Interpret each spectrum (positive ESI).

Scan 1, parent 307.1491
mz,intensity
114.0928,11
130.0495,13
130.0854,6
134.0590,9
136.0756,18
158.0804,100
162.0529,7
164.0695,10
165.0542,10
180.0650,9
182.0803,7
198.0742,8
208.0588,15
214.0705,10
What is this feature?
Ion formula probably C12H23N2O7+. Class: Carboxylic acids and derivatives. tR 0.3 min.
Fragment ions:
  130.0495 C5H8NO3+ (C7H15NO4 lost)
  130.0854 C6H12NO2+ (C6H11NO5 lost)
  134.0590 C8H8NO+ (C4H15NO6 lost)
  136.0756 C8H10NO+ (C4H13NO6 lost)
  158.0804 C7H12NO3+ (C5H11NO4 lost)
  164.0695 C9H10NO2+ (C3H13NO5 lost)
  165.0542 C9H9O3+ (C3H14N2O4 lost)
  180.0650 C9H10NO3+ (C3H13NO4 lost)
  182.0803 C9H12NO3+ (C3H11NO4 lost)
  198.0742 C9H12NO4+ (C3H11NO3 lost)
  208.0588 C10H10NO4+ (C2H13NO3 lost)
  214.0705 C9H12NO5+ (C3H11NO2 lost)

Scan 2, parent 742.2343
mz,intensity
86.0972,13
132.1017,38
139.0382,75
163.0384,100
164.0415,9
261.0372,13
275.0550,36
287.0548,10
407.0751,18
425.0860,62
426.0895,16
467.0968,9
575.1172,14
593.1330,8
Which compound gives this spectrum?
Ion formula probably C36H40NO16+. tR 0.4 min.
Fragment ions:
  86.0972 C5H12N+
  132.1017 C6H14NO2+
  163.0384 C9H7O3+
  261.0372 C13H9O6+
  275.0550 C14H11O6+
  287.0548 C15H11O6+
  407.0751 C22H15O8+
  425.0860 C22H17O9+
  467.0968 C24H19O10+

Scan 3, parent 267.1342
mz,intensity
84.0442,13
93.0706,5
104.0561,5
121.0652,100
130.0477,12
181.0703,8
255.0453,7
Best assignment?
[M+H]+ of C13H18N2O4, probably gamma-glutamyltyramine, NC(CCC(=O)NCCc1ccc(O)cc1)C(=O)O. Class: Carboxylic acids and derivatives. tR 0.7 min.
Structure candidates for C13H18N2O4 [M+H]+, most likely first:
  gamma-glutamyltyramine, NC(CCC(=O)NCCc1ccc(O)cc1)C(=O)O (72%)
  not listed (28%)
Fragment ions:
  84.0442 C4H6NO+ (C9H13NO3 lost)
  93.0706 C7H9+ (C6H10N2O4 lost)
  121.0652 C8H9O+ (C5H10N2O3 lost)

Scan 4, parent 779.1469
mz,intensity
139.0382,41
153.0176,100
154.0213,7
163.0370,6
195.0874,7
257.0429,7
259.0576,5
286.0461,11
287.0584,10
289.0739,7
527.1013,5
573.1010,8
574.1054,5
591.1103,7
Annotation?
Ion C37H31O19+, likely [M+H]+ of C37H30O19; structure open. tR 2.8 min.
Structure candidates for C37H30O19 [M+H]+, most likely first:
  O=C(OC1Cc2c(O)cc(O)cc2OC1C1=CC(=O)C2(O)Oc3c(O)c(O)cc(C4Oc5cc(O)cc(O)c5CC4O)c3C1C2(O)O)c1cc(O)c(O)c(O)c1 (6%)
  O=C(OC1Cc2c(O)cc(O)cc2OC1c1cc(O)c(O)c2c1C1C(C3Oc4cc(O)cc(O)c4CC3O)=CC(=O)C(O)(O2)C1(O)O)c1cc(O)c(O)c(O)c1 (5%)
  not listed (89%)
Fragment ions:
  153.0176 C7H5O4+
  257.0429 C14H9O5+
  259.0576 C14H11O5+
  286.0461 C15H10O6+•
  287.0584 C8H15O11+
  527.1013 C22H23O15+
  573.1010 C30H21O12+
  591.1103 C30H23O13+ (C7H8O6 lost)

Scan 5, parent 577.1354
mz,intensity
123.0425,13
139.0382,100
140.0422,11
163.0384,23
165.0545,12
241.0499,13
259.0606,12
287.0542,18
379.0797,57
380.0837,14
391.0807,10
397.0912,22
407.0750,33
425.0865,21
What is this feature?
Ion formula probably C30H25O12+. Class: Flavonoids. tR 3.3 min.
Fragment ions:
  123.0425 C7H7O2+
  163.0384 C9H7O3+
  165.0545 C9H9O3+
  241.0499 C14H9O4+
  259.0606 C14H11O5+
  287.0542 C15H11O6+
  379.0797 C21H15O7+ (C9H10O5 lost)
  391.0807 C22H15O7+ (C8H10O5 lost)
  397.0912 C21H17O8+ (C9H8O4 lost)
  407.0750 C22H15O8+ (C8H10O4 lost)
  425.0865 C22H17O9+ (C8H8O3 lost)

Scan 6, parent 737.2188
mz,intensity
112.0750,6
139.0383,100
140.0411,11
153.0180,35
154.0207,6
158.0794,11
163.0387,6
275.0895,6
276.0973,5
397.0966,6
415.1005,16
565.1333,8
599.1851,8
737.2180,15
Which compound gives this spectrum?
Ranked ion formulas (unconfirmed): C36H37N2O15+, score 0.22. tR 3.4 min.

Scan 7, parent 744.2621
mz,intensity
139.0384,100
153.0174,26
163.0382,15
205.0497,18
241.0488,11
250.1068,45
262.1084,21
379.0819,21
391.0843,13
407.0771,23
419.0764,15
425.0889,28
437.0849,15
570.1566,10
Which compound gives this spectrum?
Ranked ion formulas (unconfirmed): C40H42NO13+, score 0.19. tR 3.5 min.

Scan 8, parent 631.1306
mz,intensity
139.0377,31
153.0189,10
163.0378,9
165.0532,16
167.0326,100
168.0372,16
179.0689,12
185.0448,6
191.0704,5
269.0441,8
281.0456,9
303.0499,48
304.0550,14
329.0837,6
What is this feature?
Ion formula probably C29H27O16+. tR 3.9 min.
Fragment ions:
  163.0378 C9H7O3+
  165.0532 C9H9O3+
  167.0326 C8H7O4+
  179.0689 C10H11O3+
  185.0448 C8H9O5+
  191.0704 C11H11O3+
  269.0441 C15H9O5+
  303.0499 C15H11O7+
  329.0837 C14H17O9+

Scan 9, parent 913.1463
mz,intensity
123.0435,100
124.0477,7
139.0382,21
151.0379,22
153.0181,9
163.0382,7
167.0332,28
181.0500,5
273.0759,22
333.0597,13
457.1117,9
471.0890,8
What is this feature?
Ion formula probably C44H33O22+. tR 4.0 min.
Structure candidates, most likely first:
  O=C(OC1Cc2c(O)cc(O)cc2OC1C1=CC(=O)C2(O)C3C(C4Oc5cc(O)cc(O)c5CC4OC(=O)c4cc(O)c(O)c(O)c4)=CC(=O)C4(O)C1C2(O)OC34O)c1cc(O)c(O)c(O)c1 as [M+H-H2O]+ (15%)
  O=C(OC1Cc2c(O)cc(O)cc2OC1C1=CC(=O)C2(O)C(=O)C1C1(O)C(=O)C=C(C3Oc4cc(O)cc(O)c4CC3OC(=O)c3cc(O)c(O)c(O)c3)C2C1=O)c1cc(O)c(O)c(O)c1 as [M+H]+ (9%)
  O=C1C(O)=CC2(C3Oc4cc(O)cc(O)c4CC3OC(=O)c3cc(O)c(O)c(O)c3)C(=C1O)C(=O)C1(O)C(=O)C=C(C3Oc4cc(O)cc(O)c4CC3OC(=O)c3cc(O)c(O)c(O)c3)C12 as [M+H]+ (9%)
  not listed (67%)
Fragment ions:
  123.0435 C7H7O2+
  151.0379 C8H7O3+
  153.0181 C7H5O4+
  163.0382 C9H7O3+
  167.0332 C8H7O4+
  181.0500 C9H9O4+
  273.0759 C15H13O5+
  333.0597 C16H13O8+
  457.1117 C23H21O10+
  471.0890 C23H19O11+

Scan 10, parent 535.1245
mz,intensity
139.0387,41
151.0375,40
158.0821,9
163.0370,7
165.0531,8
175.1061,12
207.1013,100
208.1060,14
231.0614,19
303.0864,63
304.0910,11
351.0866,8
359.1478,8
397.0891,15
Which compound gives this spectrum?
Ion C28H23O11+, likely [M+H]+ of C28H22O11; structure open. A better scan would help confirm this. tR 4.3 min.
Structure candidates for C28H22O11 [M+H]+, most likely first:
  Theanaphthoquinone, O=C1C=C(C2Oc3cc(O)cc(O)c3CC2O)c2cc(C3Oc4cc(O)cc(O)c4CC3O)cc(O)c2C1=O (39%)
  not listed (61%)
Fragment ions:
  151.0375 C8H7O3+
  165.0531 C9H9O3+
  207.1013 C12H15O3+
  303.0864 C16H15O6+
  351.0866 C20H15O6+ (C8H8O5 lost)
  397.0891 C21H17O8+ (C7H6O3 lost)

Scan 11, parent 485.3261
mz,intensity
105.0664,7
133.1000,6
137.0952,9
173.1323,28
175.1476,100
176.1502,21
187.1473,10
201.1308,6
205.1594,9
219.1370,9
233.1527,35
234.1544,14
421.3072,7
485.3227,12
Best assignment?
Ion C30H45O5+, likely [M+H]+ of C30H44O5; structure open. Class: Prenol lipids. tR 6.1 min.
Fragment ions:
  133.1000 C10H13+
  137.0952 C9H13O+
  173.1323 C13H17+
  175.1476 C13H19+
  187.1473 C14H19+
  205.1594 C14H21O+
  219.1370 C14H19O2+
  233.1527 C15H21O2+
  421.3072 C29H41O2+ (CH2O2 + H2O lost)
  485.3227 precursor

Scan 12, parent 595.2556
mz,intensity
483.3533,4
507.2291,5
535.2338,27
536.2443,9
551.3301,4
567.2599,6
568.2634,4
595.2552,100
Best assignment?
Neutral losses: CO to 567.2599, C2H4O2 to 535.2338. tR 8.1 min.

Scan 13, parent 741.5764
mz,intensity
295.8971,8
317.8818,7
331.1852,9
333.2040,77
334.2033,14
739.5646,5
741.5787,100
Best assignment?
Ranked ion formulas (unconfirmed): C43H82O7P+, score 0.28. tR 11.0 min.

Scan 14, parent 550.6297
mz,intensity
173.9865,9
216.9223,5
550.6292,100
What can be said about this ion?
Reads as inorganic or metal-containing ion. tR 11.2 min.

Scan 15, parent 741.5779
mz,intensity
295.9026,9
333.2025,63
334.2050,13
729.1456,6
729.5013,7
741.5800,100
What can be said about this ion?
Ranked ion formulas (unconfirmed): C43H82O7P+, score 0.11. tR 12.5 min.

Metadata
Source given for the study: food metagenome
MS platform: maXis
Study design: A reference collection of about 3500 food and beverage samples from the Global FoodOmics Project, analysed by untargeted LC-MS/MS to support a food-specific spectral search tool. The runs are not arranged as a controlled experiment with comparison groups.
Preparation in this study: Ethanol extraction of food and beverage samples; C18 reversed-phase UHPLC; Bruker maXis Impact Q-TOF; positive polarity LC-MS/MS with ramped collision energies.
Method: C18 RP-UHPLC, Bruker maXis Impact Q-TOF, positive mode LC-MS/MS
Material: food and beverage
Extract: ethanol
Title: Global Foodomics dataset 3500
Tags: food
